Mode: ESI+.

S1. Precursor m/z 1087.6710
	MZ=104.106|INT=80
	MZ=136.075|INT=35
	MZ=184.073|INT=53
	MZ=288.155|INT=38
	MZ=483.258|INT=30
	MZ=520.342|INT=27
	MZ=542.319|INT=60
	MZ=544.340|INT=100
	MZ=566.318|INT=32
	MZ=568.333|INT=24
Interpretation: Ion formula C56H101N2O14P2+; adduct and structure open. A better scan would help confirm this. Observed at 6.4 min.

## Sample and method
Organism or sample type: Homo sapiens
Mass spectrometer: maXis
Material: plasma
Dataset: S aureus infection biomarkers
